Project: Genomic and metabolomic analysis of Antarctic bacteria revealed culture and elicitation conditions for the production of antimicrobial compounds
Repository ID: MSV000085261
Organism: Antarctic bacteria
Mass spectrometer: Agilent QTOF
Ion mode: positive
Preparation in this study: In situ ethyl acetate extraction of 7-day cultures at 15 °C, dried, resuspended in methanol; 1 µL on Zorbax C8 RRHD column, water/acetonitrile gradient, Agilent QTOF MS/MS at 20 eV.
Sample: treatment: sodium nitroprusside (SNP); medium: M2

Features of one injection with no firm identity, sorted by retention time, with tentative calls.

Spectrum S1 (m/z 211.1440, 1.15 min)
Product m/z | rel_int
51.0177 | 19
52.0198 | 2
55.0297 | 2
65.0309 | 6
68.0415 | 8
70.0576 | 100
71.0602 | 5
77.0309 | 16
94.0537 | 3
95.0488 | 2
Best ion formula, uncertain: C11H19N2O2+. A better scan would help confirm this. Some main peaks are unassigned, so the spectrum may be mixed.

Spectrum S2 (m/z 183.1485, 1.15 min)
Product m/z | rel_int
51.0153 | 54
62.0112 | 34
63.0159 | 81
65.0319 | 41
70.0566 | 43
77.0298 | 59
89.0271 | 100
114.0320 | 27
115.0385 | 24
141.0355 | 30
Best ion formula, uncertain: C10H19N2O+. A better scan would help confirm this. Some main peaks are unassigned, so the spectrum may be mixed.

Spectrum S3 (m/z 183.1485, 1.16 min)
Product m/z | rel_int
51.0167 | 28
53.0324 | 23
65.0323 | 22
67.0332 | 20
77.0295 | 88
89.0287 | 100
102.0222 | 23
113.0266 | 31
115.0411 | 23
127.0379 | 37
Best ion formula, uncertain: C10H19N2O+. A better scan would help confirm this. Some main peaks are unassigned, so the spectrum may be mixed.

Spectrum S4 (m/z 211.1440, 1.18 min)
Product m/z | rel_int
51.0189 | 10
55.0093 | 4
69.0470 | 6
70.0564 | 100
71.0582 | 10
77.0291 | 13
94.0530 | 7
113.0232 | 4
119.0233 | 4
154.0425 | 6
Best ion formula, uncertain: C11H19N2O2+. A better scan would help confirm this. Some main peaks are unassigned, so the spectrum may be mixed.

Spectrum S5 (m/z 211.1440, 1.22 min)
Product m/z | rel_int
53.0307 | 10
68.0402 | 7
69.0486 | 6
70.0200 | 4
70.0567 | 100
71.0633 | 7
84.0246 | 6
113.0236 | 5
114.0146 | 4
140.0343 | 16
Best ion formula, uncertain: C11H19N2O2+. A better scan would help confirm this. Some main peaks are unassigned, so the spectrum may be mixed.

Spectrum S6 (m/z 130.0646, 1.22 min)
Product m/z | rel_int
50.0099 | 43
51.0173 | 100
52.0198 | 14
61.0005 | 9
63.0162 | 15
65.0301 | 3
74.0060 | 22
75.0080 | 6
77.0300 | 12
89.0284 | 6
Best ion formula, uncertain: C9H8N+. Some main peaks are unassigned, so the spectrum may be mixed.

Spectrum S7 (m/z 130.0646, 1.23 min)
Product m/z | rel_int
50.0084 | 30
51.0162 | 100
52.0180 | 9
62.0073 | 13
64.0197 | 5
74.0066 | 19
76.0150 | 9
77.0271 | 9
Best ion formula, uncertain: C9H8N+. Some main peaks are unassigned, so the spectrum may be mixed.

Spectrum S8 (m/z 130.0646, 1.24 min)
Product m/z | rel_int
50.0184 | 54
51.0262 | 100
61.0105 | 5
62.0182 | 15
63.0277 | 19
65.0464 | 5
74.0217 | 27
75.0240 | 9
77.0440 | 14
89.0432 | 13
Composition C9H8N+; not identified further. Some main peaks are unassigned, so the spectrum may be mixed.
